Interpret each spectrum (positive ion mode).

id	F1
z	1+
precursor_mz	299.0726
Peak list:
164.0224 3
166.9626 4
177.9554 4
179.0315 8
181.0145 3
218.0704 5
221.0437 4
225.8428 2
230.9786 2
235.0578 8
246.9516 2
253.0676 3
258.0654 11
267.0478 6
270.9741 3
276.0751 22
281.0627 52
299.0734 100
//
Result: Ion formula probably C11H16NaO8+. This scan alone may not settle the call. Confidence 0.71. RT 92 s.
Peaks:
  179.0315 C7H8NaO4+ loss of C4H8O4
  181.0145 C8H5O5+ loss of C3H11NaO3
  235.0578 C10H12NaO5+ loss of CH2O2 + H2O
  267.0478 C10H12NaO7+ loss of CH4O
  281.0627 C11H14NaO7+ loss of H2O
  299.0734 C11H16NaO8+ (precursor)

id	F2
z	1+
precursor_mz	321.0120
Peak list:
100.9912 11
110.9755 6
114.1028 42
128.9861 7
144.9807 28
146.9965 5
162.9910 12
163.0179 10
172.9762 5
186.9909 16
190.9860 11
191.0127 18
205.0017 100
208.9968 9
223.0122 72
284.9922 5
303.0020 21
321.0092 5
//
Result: Probably not a sample metabolite as such: calcium adduct ion, CaC9H13O10+. Confidence 0.59. RT 57 s.

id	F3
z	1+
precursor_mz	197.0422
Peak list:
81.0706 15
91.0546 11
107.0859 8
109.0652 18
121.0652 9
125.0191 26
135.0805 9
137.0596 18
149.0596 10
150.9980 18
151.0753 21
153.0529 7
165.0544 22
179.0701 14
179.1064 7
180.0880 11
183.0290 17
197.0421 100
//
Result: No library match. No confident formula. Losses from the precursor: CO2 to 153.0529. RT 67 s.

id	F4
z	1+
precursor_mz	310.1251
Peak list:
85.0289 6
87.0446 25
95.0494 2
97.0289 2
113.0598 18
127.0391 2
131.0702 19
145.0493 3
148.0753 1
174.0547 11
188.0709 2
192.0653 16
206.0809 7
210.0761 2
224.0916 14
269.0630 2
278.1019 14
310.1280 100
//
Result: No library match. Tentative formulas, best first: C13H21NNaO6+ (83% of fragment height). By mass alone: 131.0702 C6H11O3+, 127.0391 C6H7O3+, 113.0598 C6H9O2+, 97.0289 C5H5O2+, 95.0494 C6H7O+, 87.0446 C4H7O2+, 85.0289 C4H5O2+. RT 85 s.

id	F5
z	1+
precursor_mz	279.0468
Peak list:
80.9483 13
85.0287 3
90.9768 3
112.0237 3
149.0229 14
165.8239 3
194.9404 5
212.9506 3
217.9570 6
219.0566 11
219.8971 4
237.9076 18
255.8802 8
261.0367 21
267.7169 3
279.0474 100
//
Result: Likely inorganic or metal-containing ion. Confidence 0.80. RT 106 s.

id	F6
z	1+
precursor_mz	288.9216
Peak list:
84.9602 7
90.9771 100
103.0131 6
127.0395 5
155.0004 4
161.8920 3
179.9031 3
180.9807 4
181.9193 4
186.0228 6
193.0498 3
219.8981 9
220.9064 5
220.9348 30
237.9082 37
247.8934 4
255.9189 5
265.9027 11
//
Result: Likely inorganic or metal-containing ion. Confidence 0.80. RT 94 s.

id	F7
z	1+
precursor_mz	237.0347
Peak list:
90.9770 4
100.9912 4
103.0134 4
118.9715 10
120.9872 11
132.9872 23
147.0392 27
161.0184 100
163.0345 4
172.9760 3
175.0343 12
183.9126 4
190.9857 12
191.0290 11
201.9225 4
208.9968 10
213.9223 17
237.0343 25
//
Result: Likely inorganic or metal-containing ion. This scan alone may not settle the call. Confidence 0.78. RT 80 s.

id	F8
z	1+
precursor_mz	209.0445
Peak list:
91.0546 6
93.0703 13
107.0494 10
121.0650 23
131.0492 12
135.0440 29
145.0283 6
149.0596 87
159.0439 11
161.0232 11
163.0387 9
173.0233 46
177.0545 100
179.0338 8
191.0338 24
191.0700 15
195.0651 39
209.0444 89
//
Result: Ion formula C10H9O5+; adduct and structure open. Confidence 0.99. RT 65 s.
Peaks:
  91.0546 C7H7+ loss of C3H2O5
  93.0703 C7H9+ loss of C3O5
  107.0494 C7H7O+ loss of C3H2O4
  121.0650 C8H9O+ loss of C2O4
  131.0492 C9H7O+ loss of CH2O4
  135.0440 C8H7O2+ loss of C2H2O3
  145.0283 C9H5O2+ loss of CH2O2 + H2O
  161.0232 C9H5O3+ loss of CH4O2
  163.0387 C9H7O3+ loss of CH2O2
  179.0338 C9H7O4+ loss of CH2O
  191.0338 C10H7O4+ loss of H2O
  209.0444 C10H9O5+ (precursor)

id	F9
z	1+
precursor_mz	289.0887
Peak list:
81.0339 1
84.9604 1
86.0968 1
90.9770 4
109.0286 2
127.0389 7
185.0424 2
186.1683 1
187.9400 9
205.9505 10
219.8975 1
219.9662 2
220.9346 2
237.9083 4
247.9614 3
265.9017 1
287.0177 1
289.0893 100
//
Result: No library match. No confident formula. By mass alone: 127.0389 C6H7O3+, 109.0286 C6H5O2+, 86.0968 C5H12N+, 81.0339 C5H5O+. RT 58 s.

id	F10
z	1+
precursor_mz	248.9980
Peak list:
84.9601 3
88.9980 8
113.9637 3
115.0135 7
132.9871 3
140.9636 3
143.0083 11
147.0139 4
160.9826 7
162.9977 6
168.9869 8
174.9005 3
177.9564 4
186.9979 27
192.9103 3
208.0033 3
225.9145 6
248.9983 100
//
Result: Likely inorganic or metal-containing ion. This scan alone may not settle the call. Confidence 0.78. RT 70 s.

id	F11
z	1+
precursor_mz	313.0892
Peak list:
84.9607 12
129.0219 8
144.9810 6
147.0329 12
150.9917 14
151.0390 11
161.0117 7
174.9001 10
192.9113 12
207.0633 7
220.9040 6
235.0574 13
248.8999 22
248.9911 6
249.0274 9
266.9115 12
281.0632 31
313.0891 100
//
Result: Likely formula C12H18O8 ([M+Na]+, ion C12H18NaO8+). RT 91 s.

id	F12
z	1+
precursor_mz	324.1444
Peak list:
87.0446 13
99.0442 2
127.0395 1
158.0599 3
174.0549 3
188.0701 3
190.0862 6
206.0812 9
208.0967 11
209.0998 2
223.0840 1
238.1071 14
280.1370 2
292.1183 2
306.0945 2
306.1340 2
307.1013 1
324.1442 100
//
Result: Ion formula probably C16H22NO6+. This scan alone may not settle the call. Confidence 0.78. RT 70 s.
Peaks:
  87.0446 C4H7O2+
  99.0442 C5H7O2+
  127.0395 C6H7O3+ loss of C10H15NO3
  158.0599 C10H8NO+ loss of C6H14O5
  174.0549 C10H8NO2+ loss of C6H14O4
  188.0701 C11H10NO2+ loss of C5H12O4
  190.0862 C11H12NO2+ loss of C5H10O4
  206.0812 C11H12NO3+ loss of C5H10O3
  208.0967 C11H14NO3+ loss of C5H8O3
  238.1071 C12H16NO4+ loss of C4H6O2
  292.1183 C15H18NO5+ loss of CH4O
  306.1340 C16H20NO5+ loss of H2O
  324.1442 C16H22NO6+ (precursor)

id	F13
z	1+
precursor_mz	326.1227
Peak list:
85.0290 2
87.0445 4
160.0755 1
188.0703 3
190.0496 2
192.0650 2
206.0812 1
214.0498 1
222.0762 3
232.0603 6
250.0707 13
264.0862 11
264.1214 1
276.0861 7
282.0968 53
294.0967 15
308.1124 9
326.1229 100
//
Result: Tentatively N-Fructosyl tyrosine, O=C(O)C(Cc1ccc(O)cc1)NCC1(O)OC(CO)C(O)C1O or a related isomer (C15H21NO8, [M+H-H2O]+). This scan alone may not settle the call. Confidence 0.59. RT 59 s.
Possible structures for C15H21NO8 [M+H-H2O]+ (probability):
  N-Fructosyl tyrosine, O=C(O)C(Cc1ccc(O)cc1)NCC1(O)OC(CO)C(O)C1O 0.18
  N-(1-deoxy-fructopyranos-1-yl)-tyrosine betaine, O=C(O)C(Cc1ccc(O)cc1)NCC1(O)OCC(O)C(O)C1O 0.09
  O=C(O)C(Cc1ccc(O)cc1)NCC(=O)C(O)C(O)C(O)CO 0.06
  O=C(O)C(Cc1ccc(O)cc1)NC1(CO)OC(CO)C(O)C1O 0.05
  something else 0.62
Peaks:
  85.0290 C4H5O2+
  87.0445 C4H7O2+
  188.0703 C11H10NO2+ loss of C4H10O5
  222.0762 C11H12NO4+ loss of C4H8O3
  232.0603 C12H10NO4+ loss of C3H10O3
  250.0707 C12H12NO5+ loss of C3H8O2
  264.0862 C13H14NO5+ loss of C2H6O2
  282.0968 C13H16NO6+ loss of C2H4O
  308.1124 C15H18NO6+ loss of H2O
  326.1229 C15H20NO7+ (precursor)

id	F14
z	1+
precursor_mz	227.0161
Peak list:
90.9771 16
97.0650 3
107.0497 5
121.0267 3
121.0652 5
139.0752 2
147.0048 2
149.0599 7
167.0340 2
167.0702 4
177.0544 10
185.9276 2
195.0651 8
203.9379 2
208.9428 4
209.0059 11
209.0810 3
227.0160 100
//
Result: Ion formula probably C7H8NaO7+. RT 74 s.

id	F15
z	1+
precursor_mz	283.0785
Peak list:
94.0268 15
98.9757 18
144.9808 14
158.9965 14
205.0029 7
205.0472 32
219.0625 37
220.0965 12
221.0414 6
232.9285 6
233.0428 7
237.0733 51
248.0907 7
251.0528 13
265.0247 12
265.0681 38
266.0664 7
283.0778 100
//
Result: Likely formula C11H16O7 ([M+Na]+, ion C11H16NaO7+). Confidence 0.82. RT 79 s.
Peaks:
  205.0472 C9H10NaO4+ loss of C2H6O3
  219.0625 C10H12NaO4+ loss of CH2O2 + H2O
  237.0733 C10H14NaO5+ loss of CH2O2
  251.0528 C10H12NaO6+ loss of CH4O
  265.0681 C11H14NaO6+ loss of H2O
  283.0778 C11H16NaO7+ (precursor)

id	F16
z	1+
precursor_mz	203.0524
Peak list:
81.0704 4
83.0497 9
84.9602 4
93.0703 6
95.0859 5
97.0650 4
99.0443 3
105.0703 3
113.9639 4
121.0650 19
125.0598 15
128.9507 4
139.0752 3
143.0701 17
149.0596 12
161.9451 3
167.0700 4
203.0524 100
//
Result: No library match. No confident formula. By mass alone: 105.0703 C8H9+. RT 86 s.

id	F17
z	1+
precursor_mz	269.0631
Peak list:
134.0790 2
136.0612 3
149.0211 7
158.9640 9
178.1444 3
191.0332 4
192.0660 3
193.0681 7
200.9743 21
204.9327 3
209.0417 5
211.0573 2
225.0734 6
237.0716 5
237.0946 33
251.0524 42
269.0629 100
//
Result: Ion formula probably C10H14NaO7+. RT 84 s.

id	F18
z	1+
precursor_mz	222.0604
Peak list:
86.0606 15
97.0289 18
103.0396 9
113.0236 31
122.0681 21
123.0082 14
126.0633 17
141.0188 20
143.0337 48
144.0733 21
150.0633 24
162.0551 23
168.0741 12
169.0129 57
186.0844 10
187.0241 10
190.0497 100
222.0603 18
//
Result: Ion formula C7H12NO7+; adduct and structure open. This scan alone may not settle the call. RT 84 s.

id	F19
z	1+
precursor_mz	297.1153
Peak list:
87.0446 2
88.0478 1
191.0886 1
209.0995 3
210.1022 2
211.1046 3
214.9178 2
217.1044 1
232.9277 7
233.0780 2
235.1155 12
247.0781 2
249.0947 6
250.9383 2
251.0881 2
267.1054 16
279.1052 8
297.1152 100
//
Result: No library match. Tentative formulas, best first: C15H21O4S+ (55% of fragment height). Top candidate: [M+H]+ of C15H20O4S. Under C15H21O4S+: peaks explained: 279.1052 C15H19O3S+, 267.1054 C14H19O3S+, 249.0947 C14H17O2S+, 235.1155 C14H19OS+, 217.1044 C14H17S+, 209.0995 C12H17OS+, 191.0886 C12H15S+, 87.0446 C4H7O2+. Losses from the precursor: H2O to 279.1052, CH2O to 267.1054. RT 85 s.

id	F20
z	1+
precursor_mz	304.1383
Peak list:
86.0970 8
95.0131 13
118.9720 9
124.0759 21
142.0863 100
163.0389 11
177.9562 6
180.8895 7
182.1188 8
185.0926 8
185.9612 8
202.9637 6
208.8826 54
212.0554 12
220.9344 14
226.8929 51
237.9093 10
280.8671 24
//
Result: Ion formula C13H22NO7+; adduct and structure open. This scan alone may not settle the call. RT 68 s.

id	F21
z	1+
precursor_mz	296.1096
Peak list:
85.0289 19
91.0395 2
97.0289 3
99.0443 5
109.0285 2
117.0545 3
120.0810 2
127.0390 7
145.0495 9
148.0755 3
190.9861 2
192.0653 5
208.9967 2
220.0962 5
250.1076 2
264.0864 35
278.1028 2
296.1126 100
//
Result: Ion formula probably C12H19NNaO6+. This ion alone may not settle the call. Confidence 0.80. RT 62 s.
Peaks:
  85.0289 C4H5O2+
  91.0395 C3H7O3+
  97.0289 C5H5O2+ loss of C7H14NNaO4
  99.0443 C5H7O2+ loss of C7H12NNaO4
  109.0285 C6H5O2+ loss of C6H14NNaO4
  117.0545 C5H9O3+ loss of C7H10NNaO3
  120.0810 C8H10N+ loss of C4H9NaO6
  127.0390 C6H7O3+ loss of C6H12NNaO3
  145.0495 C6H9O4+ loss of C6H10NNaO2
  148.0755 C9H10NO+ loss of C3H9NaO5
  192.0653 C10H10NO3+ loss of C2H9NaO3
  296.1126 C12H19NNaO6+ (precursor)

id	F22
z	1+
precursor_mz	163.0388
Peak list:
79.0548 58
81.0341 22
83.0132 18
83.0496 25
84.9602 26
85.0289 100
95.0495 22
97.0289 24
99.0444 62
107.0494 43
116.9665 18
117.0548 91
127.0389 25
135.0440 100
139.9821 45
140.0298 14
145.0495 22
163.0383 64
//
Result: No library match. No confident formula. Losses from the precursor: CO to 135.0440. By mass alone: 107.0494 C7H7O+, 99.0444 C5H7O2+, 97.0289 C5H5O2+, 95.0495 C6H7O+, 85.0289 C4H5O2+, 83.0496 C5H7O+, 83.0132 C4H3O2+, 81.0341 C5H5O+, 79.0548 C6H7+. RT 87 s.

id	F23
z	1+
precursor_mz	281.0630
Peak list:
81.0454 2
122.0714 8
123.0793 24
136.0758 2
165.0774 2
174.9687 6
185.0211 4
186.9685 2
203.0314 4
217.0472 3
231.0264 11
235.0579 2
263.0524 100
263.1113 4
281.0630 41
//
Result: Likely formula C11H14O7 ([M+Na]+, ion C11H14NaO7+). This scan alone may not settle the call. Confidence 0.83. RT 67 s.
Peaks:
  203.0314 C9H8NaO4+ loss of C2H6O3
  263.0524 C11H12NaO6+ loss of H2O
  281.0630 C11H14NaO7+ (precursor)

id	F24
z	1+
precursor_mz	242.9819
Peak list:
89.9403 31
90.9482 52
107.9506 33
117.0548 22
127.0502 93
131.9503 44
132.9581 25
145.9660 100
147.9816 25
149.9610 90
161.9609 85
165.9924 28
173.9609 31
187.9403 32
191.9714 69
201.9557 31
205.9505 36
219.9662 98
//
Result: Likely inorganic or metal-containing ion. Confidence 0.80. RT 76 s.

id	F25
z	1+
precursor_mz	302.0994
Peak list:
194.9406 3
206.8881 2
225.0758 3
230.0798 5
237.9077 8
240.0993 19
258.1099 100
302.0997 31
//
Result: Likely formula C14H17NO5 ([M+Na]+, ion C14H17NNaO5+). Confidence 0.72. RT 110 s.
Peaks:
  230.0798 C11H13NNaO3+ loss of C3H4O2
  240.0993 C13H15NNaO2+ loss of CH2O3
  258.1099 C13H17NNaO3+ loss of CO2
  302.0997 C14H17NNaO5+ (precursor)

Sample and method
Sample origin: Stachytarpheta cayennensis
Instrument: Q Exactive
Material: plant
Latitude and longitude as deposited: 21.64 N, 158.05 W
Method: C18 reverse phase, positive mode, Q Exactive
Extract: methanol-water (4:1)
Project: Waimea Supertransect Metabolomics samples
